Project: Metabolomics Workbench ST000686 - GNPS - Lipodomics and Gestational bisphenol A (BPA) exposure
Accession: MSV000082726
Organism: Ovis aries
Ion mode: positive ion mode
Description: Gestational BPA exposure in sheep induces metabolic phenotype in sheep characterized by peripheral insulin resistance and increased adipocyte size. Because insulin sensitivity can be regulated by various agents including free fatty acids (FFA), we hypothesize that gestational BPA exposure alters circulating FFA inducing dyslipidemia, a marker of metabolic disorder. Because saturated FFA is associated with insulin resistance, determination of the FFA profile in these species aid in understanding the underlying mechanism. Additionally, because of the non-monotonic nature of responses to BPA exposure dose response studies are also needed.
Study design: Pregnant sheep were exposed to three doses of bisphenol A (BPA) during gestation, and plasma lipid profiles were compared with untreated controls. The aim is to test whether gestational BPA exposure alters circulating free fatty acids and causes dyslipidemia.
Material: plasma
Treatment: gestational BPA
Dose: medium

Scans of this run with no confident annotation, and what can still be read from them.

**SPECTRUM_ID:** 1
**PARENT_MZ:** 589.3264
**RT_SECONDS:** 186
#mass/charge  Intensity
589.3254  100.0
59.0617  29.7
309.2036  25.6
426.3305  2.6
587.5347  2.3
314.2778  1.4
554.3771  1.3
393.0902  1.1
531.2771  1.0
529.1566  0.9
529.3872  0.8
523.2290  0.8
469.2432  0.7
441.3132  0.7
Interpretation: Best ion formula, uncertain: C35H45N2O6+. Another ion of the same compound would help confirm this.

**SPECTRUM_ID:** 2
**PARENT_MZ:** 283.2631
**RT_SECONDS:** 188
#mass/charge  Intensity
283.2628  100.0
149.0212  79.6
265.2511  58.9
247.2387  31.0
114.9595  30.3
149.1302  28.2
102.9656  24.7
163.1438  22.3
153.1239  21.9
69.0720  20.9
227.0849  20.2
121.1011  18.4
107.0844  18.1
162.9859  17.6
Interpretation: The ion is C18H35O2+.

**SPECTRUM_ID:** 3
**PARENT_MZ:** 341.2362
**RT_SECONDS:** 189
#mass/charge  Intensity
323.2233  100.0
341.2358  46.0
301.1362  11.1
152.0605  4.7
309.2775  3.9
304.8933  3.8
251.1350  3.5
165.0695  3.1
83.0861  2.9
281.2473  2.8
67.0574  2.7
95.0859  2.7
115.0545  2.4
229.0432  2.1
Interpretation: Probably not a sample metabolite as such: calcium adduct ion, CaC18H37O3+. Estimated probability 0.53.

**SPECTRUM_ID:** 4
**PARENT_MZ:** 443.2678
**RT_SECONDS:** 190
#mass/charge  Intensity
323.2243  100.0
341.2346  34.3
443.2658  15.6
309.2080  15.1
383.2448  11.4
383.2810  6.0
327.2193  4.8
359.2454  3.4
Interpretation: Losses from the precursor: C2H4O2 to 383.2448. Candidate ion formulas, none certain: C20H45O6P2+ 0.13.

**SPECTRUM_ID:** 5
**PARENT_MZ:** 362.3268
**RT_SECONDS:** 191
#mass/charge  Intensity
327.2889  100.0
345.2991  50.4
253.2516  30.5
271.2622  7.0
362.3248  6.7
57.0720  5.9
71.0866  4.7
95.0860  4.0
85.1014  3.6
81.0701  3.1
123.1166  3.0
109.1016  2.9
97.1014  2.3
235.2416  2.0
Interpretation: Probably MG 17:0, C20H40O4, as [M+NH4]+. Estimated probability 0.83.
Peaks: m/z 95.0860 C7H11+; m/z 253.2516 C17H33O+; m/z 271.2622 C17H35O2+ (C3H9NO2 lost); m/z 327.2889 C20H39O3+ (H2O + NH3 lost); m/z 345.2991 C20H41O4+ (NH3 lost); m/z 362.3248 C20H44NO4+ precursor

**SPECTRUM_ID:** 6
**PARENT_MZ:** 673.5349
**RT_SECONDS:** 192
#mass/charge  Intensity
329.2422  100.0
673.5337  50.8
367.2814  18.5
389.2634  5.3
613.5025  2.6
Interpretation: Candidate ion formulas, none certain: C37H73N2O8+ 0.19.

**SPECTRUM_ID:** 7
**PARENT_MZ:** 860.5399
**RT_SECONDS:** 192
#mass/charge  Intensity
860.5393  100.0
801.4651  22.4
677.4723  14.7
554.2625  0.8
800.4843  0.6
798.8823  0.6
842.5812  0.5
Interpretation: Probably PC 38:6;O2, C46H80NO10P, as [M+Na]+. Estimated probability 0.73.
Peaks: m/z 801.4651 C43H71NaO10P+ (C3H9N lost); m/z 860.5393 C46H80NNaO10P+ precursor

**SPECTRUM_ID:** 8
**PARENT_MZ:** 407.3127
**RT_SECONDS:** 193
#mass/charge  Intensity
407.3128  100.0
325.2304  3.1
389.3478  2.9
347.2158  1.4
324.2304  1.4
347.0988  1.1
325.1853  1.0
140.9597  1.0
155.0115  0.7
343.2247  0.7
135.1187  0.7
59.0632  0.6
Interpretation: Best ion formula, uncertain: C23H44NaO4+. Another ion of the same compound would help confirm this.

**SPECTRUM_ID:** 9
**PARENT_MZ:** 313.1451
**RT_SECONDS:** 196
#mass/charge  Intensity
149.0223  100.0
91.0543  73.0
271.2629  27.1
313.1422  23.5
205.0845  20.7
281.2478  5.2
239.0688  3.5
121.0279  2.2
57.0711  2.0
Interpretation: [M+H]+ of C19H20O4; probably Benzyl butyl phthalate, CCCCOC(=O)c1ccccc1C(=O)OCc1ccccc1 or a near isomer. Estimated probability 0.80.
Peaks: m/z 91.0543 C7H7+; m/z 149.0223 C8H5O3+; m/z 205.0845 C12H13O3+; m/z 313.1422 C19H21O4+ precursor
Ranked candidates for C19H20O4 [M+H]+: 48% Benzyl butyl phthalate, CCCCOC(=O)c1ccccc1C(=O)OCc1ccccc1; 52% not listed

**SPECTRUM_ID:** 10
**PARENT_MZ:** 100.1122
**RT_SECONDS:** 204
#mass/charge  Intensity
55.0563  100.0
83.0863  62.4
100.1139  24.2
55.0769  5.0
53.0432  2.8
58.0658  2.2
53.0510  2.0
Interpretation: The ion is C6H14N+. Some main peaks are unassigned, so the spectrum may be mixed.

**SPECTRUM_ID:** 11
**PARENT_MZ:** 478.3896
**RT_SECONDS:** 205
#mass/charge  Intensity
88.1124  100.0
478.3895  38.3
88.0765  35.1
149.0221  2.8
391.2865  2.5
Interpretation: Best ion formula, uncertain: C29H52NO4+. Likely class: Steroids and steroid derivatives. Estimated probability 0.81.
Peaks: m/z 88.0765 C4H10NO+; m/z 88.1124 C5H14N+; m/z 478.3895 C29H52NO4+ precursor

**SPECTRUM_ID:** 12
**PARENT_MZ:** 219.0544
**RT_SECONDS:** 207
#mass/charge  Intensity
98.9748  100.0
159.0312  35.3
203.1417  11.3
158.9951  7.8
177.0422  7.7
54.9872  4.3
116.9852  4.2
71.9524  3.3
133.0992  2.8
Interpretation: Likely metal adduct ion. Estimated probability 0.60.

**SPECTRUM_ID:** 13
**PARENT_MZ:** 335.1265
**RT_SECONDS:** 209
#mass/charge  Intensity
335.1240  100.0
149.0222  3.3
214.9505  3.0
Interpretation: Best ion formula, uncertain: C19H20NaO4+. Estimated probability 0.59.
Peaks: m/z 149.0222 C8H5O3+; m/z 335.1240 C19H20NaO4+ precursor

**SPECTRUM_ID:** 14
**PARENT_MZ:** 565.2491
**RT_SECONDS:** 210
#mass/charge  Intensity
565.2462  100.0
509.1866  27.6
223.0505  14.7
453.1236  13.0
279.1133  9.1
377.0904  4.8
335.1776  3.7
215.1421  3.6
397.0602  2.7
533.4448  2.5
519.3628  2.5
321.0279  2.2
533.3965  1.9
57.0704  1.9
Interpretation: Best ion formula, uncertain: C29H43O7P2+. Estimated probability 0.58.
Peaks: m/z 57.0704 C4H9+; m/z 215.1421 C15H19O+; m/z 321.0279 C11H15O7P2+; m/z 377.0904 C15H23O7P2+; m/z 397.0602 C17H19O7P2+; m/z 453.1236 C21H27O7P2+; m/z 509.1866 C25H35O7P2+ (C4H8 lost); m/z 565.2462 C29H43O7P2+ precursor

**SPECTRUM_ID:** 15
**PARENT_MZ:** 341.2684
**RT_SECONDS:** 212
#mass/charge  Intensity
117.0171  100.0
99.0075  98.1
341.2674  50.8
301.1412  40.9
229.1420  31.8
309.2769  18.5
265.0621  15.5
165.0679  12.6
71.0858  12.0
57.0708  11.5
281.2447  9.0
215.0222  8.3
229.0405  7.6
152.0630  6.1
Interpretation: [M+H]+ of C20H36O4, probably Bis(2-ethylhexyl), CCCCC(CC)COC(=O)C=CC(=O)OCC(CC)CCCC. Likely class: Fatty Acyls. Estimated probability 0.75.
Peaks: m/z 57.0708 C4H9+ (piece *CCCC); m/z 71.0858 C5H11+; m/z 99.0075 C4H3O3+; m/z 117.0171 C4H5O4+; m/z 229.1420 C12H21O4+ (piece *OC(=O)C=CC(=O)OCC(CC)CCCC); m/z 341.2674 C20H37O4+ precursor
Ranked candidates for C20H36O4 [M+H]+: 75% Bis(2-ethylhexyl), CCCCC(CC)COC(=O)C=CC(=O)OCC(CC)CCCC; 25% not listed
